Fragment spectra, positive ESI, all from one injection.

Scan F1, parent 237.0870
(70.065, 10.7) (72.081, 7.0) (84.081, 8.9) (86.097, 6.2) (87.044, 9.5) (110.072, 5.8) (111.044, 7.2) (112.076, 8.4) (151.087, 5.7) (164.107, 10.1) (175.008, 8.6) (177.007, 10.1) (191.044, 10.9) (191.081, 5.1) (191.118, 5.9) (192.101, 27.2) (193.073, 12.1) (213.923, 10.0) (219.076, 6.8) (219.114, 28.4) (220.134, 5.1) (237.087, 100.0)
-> Mass differences fit H2O to 219.076, CH2O2 to 191.081, C3H2O3 to 151.087. Small ions: 112.076 C6H10NO+, 87.044 C4H7O2+, 84.081 C5H10N+, 72.081 C4H10N+, 70.065 C4H8N+. Often a marker: 84.081 (lysine or pipecolate immonium), 70.065 (proline immonium); isomers are possible. Energy setting: 30.

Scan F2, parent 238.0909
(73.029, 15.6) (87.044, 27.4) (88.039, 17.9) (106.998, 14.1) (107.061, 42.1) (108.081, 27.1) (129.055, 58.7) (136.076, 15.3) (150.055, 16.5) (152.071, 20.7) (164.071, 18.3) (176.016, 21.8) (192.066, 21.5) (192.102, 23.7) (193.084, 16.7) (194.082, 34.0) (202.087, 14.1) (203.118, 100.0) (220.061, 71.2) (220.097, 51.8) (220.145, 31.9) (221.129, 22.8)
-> Small ions: 129.055 C6H9O3+, 108.081 C7H10N+, 88.039 C3H6NO2+, 87.044 C4H7O2+, 73.029 C3H5O2+. Energy setting: 30.

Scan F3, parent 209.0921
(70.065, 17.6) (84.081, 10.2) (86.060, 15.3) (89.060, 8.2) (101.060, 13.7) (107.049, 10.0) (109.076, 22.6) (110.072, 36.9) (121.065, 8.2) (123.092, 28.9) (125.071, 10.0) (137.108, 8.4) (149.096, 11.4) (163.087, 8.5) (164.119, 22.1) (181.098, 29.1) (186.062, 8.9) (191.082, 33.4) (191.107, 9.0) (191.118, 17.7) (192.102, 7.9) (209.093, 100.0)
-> C10H13N2O3+; most likely C10H12N2O3 as [M+H]+. No structure assigned. (p = 0.78). Energy setting: 30.
Assigned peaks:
70.065 C4H8N+
84.081 C5H10N+
86.060 C4H8NO+
89.060 C4H9O2+
101.060 C5H9O2+
107.049 C7H7O+
109.076 C6H9N2+
121.065 C8H9O+
123.092 C7H11N2+
125.071 C6H9N2O+
137.108 C8H13N2+
163.087 C9H11N2O+
181.098 C9H13N2O2+
191.082 C10H11N2O2+
209.093 precursor

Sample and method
Acquired on: Thermo Orbitrap Exploris 480
Preparation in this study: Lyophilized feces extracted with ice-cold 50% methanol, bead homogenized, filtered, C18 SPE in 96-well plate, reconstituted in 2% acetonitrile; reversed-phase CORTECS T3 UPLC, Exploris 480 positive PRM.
Clinical group: ME/CFS patient
Extract: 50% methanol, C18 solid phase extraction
Material: feces
Sample: sample source: Fecal sample; condition: MECFS
Project: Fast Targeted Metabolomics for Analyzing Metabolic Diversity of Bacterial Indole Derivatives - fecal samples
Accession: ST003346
